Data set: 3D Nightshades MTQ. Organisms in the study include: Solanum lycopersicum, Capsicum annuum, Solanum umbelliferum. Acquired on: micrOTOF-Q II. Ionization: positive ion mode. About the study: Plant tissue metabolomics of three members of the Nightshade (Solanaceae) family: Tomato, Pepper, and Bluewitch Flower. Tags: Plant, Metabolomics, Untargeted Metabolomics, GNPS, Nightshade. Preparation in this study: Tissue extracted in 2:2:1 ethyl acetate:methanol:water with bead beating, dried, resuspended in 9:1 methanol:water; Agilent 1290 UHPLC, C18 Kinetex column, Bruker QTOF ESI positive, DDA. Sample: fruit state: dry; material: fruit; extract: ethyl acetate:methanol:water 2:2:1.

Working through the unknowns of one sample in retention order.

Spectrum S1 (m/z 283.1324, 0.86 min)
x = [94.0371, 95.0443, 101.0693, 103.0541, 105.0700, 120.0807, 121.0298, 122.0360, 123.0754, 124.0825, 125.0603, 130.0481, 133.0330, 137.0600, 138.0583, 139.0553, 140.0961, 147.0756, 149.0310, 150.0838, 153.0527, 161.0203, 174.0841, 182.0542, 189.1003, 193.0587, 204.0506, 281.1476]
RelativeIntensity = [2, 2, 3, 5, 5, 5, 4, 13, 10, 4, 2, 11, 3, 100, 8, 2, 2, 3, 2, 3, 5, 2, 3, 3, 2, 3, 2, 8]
Tentative composition C18H19O3+.
Peaks: 137.0600 C8H9O2+; 121.0298 C7H5O2+; 105.0700 C8H9+; 103.0541 C8H7+
Ranked candidates for C18H18O3 [M+H]+: 5-(4-hydroxy-3-methoxyphenyl)-1-phenylpent-1-en-3-one, COc1cc(CCC(=O)C=Cc2ccccc2)ccc1O: 41%; other: 59%

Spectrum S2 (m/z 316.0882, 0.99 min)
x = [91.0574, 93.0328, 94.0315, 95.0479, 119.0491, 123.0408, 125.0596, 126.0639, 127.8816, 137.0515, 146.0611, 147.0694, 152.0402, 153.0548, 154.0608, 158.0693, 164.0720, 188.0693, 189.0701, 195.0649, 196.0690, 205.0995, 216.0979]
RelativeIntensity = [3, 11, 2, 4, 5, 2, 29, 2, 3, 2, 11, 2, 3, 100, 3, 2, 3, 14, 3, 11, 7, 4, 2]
C13H18NO6S+; most likely C13H17NO6S as [M+H]+. No structure assigned. Class: Carboxylic acids and derivatives. This scan alone may not settle the call.
Peaks: 195.0649 C10H11O4+; 188.0693 C11H10NO2+; 153.0548 C8H9O3+; 146.0611 C9H8NO+; 125.0596 C7H9O2+; 119.0491 C8H7O+; 93.0328 C6H5O+
Ranked candidates for C13H17NO6S [M+H]+: COc1cc(C(CC(=O)O)SCC(N)C(=O)O)ccc1O (in silico): 17%; other: 83%

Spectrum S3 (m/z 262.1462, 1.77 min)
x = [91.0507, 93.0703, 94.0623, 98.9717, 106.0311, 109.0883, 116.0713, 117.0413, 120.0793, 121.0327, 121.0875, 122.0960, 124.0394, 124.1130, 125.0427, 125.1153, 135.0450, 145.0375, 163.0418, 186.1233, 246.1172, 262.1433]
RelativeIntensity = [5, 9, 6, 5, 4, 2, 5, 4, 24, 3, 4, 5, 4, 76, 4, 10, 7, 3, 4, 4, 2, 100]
Tentatively Cochlearine, CN1C2CCC1CC(OC(=O)c1cccc(O)c1)C2 (C15H19NO3, [M+H]+).
Peaks: 262.1433 C15H20NO3+ (precursor); 135.0450 C8H7O2+; 124.1130 C8H14N+; 124.0394 C6H6NO2+; 122.0960 C8H12N+; 121.0875 C5H13O3+; 120.0793 C8H10N+; 116.0713 C5H10NO2+; 93.0703 C7H9+
Ranked candidates for C15H19NO3 [M+H]+: Cochlearine, CN1C2CCC1CC(OC(=O)c1cccc(O)c1)C2: 70%; O-(4-Hydroxybenzoyl)tropine, CN1C2CCC1CC(OC(=O)c1ccc(O)cc1)C2: 8%; other: 22%

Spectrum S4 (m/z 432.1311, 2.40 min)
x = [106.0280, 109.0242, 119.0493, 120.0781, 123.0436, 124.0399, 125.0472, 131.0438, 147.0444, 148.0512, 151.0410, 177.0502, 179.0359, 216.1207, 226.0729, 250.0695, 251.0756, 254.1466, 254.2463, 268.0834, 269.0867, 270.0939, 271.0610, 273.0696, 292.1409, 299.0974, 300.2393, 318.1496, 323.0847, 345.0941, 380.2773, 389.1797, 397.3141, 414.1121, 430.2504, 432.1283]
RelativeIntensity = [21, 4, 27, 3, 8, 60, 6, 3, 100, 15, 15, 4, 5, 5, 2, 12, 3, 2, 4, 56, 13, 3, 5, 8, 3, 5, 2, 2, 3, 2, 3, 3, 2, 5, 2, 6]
C21H22NO9+; most likely C21H21NO9 as [M+H]+. No structure assigned.
Peaks: 432.1283 C21H22NO9+ (precursor); 271.0610 C15H11O5+; 268.0834 C12H14NO6+; 250.0695 C12H12NO5+; 147.0444 C9H7O2+; 124.0399 C6H6NO2+; 123.0436 C7H7O2+; 119.0493 C8H7O+; 106.0280 C6H4NO+
Ranked candidates for C21H21NO9 [M+H]+: O=C(C=Cc1ccc(O)cc1)OC1OC(COC(=O)c2cccnc2)C(O)C(O)C1O (in silico): 15%; O=C(C=Cc1ccc(O)cc1)OCC1OC(OC(=O)c2cccnc2)C(O)C(O)C1O (in silico): 4%; other: 81%

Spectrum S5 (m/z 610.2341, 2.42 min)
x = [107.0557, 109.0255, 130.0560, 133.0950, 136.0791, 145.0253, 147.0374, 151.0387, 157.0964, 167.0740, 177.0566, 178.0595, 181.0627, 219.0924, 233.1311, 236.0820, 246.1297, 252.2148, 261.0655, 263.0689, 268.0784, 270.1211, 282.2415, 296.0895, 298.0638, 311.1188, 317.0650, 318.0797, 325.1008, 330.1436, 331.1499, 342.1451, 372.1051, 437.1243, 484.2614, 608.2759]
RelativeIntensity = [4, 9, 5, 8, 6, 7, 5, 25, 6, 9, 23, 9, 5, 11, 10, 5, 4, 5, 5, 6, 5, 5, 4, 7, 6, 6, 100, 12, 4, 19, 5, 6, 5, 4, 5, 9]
Tentative composition C32H36NO11+. Another ion of the same compound would help confirm this.
Peaks: 437.1243 C24H21O8+; 330.1436 C11H24NO10+; 317.0650 C16H13O7+; 270.1211 C9H20NO8+; 263.0689 C17H11O3+; 246.1297 C18H16N+; 233.1311 C18H17+; 151.0387 C8H7O3+

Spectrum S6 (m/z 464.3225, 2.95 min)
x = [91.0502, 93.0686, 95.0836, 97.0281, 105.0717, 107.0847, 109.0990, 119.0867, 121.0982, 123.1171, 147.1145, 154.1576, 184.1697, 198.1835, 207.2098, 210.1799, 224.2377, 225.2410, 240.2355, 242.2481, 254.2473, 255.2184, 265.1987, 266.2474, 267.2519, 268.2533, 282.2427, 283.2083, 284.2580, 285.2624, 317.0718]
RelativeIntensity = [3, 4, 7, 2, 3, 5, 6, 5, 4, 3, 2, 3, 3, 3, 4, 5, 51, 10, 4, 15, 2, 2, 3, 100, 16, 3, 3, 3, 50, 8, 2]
A weak lead: HexCer 17:0;O2, C23H45NO8, [M+H]+.
Peaks: 284.2580 C17H34NO2+; 266.2474 C17H32NO+; 242.2481 C15H32NO+; 224.2377 C15H30N+; 119.0867 C9H11+; 107.0847 C8H11+

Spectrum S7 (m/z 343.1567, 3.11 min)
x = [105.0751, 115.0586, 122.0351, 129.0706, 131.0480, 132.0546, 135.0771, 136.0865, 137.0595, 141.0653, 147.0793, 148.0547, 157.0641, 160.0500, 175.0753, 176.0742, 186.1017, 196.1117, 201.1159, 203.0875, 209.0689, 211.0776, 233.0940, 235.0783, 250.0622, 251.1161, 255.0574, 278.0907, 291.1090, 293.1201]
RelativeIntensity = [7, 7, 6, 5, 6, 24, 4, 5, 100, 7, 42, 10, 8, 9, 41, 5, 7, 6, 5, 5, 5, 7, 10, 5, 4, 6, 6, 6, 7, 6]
Tentative composition C20H23O5+.
Peaks: 293.1201 C19H17O3+; 233.0940 C17H13O+; 211.0776 C14H11O2+; 175.0753 C11H11O2+; 157.0641 C11H9O+; 147.0793 C10H11O+; 137.0595 C8H9O2+; 131.0480 C9H7O+; 129.0706 C10H9+

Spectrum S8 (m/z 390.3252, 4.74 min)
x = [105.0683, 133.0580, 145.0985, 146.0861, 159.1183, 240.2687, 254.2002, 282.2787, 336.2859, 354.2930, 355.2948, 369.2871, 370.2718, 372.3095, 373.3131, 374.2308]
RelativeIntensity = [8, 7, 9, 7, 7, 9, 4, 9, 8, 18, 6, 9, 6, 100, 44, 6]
C21H44NO5+; most likely C21H43NO5 as [M+H]+. No structure assigned.
Peaks: 372.3095 C21H42NO4+; 336.2859 C21H38NO2+; 282.2787 C18H36NO+; 240.2687 C16H34N+; 159.1183 C12H15+; 105.0683 C8H9+
Ranked candidates for C21H43NO5 [M+H]+: 3,4,5,6-tetrahydroxy-2-(13-methyltetradecylamino)hexanal, CC(C)CCCCCCCCCCCCNC(C=O)C(O)C(O)C(O)CO: 8%; CCCCCCCCCCCCCCCNC(C=O)C(O)C(O)C(O)CO: 7%; other: 85%

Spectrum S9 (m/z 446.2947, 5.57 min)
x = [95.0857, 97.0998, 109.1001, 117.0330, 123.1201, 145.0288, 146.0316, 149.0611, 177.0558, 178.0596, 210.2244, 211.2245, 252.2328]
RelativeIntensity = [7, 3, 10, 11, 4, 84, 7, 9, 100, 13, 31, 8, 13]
Tentative composition C26H40NO5+.
Peaks: 252.2328 C16H30NO+; 177.0558 C10H9O3+; 149.0611 C9H9O2+; 145.0288 C9H5O2+; 117.0330 C8H5O+; 109.1001 C8H13+; 95.0857 C7H11+

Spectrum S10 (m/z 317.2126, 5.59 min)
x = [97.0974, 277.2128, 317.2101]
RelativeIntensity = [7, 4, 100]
Tentative composition C18H30NaO3+. Another ion of the same compound would help confirm this.

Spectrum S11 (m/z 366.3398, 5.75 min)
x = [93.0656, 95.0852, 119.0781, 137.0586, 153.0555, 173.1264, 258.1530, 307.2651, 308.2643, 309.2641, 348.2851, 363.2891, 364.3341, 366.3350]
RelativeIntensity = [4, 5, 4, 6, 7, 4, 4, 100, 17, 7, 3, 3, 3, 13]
C23H44NO2+; most likely C23H44NO2 as [M]+. No structure assigned.
Peaks: 366.3350 C23H44NO2+ (precursor); 307.2651 C20H35O2+; 137.0586 C8H9O2+; 95.0852 C7H11+

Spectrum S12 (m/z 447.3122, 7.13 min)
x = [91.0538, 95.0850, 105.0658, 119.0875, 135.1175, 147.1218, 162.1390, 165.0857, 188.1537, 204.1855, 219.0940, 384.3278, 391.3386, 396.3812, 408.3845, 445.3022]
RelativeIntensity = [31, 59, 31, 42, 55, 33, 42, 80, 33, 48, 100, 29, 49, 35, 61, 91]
Tentative composition C25H44NaO5+. Another ion of the same compound would help confirm this.

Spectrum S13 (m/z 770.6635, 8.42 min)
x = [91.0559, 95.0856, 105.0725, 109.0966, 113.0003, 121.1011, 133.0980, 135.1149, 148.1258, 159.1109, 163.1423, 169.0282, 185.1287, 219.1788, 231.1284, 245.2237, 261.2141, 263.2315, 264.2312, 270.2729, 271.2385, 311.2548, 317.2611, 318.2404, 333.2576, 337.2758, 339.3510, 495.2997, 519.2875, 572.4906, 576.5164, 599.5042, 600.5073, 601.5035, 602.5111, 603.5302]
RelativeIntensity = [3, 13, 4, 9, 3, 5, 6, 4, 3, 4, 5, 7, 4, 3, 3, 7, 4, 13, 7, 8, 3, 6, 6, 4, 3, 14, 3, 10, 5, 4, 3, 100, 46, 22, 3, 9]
Tentative composition C49H88NO5+.
Peaks: 603.5302 C39H71O4+; 599.5042 C39H67O4+; 337.2758 C21H37O3+; 311.2548 C19H35O3+; 264.2312 C17H30NO+; 245.2237 C18H29+; 121.1011 C9H13+; 95.0856 C7H11+

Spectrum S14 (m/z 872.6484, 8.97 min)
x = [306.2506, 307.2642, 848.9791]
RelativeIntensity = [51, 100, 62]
A weak lead: Hex2Cer 36:1;O2, C48H91NO13, [M+H-H2O]+.

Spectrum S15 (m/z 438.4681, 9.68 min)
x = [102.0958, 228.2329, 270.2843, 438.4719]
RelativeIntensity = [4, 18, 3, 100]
Tentative composition C29H60NO+.
Peaks: 438.4719 C29H60NO+ (precursor); 228.2329 C14H30NO+
Ranked candidates for C29H59NO [M+H]+: N-pentadecyltetradecanamide, CCCCCCCCCCCCCCCNC(=O)CCCCCCCCCCCCC: 33%; other: 67%
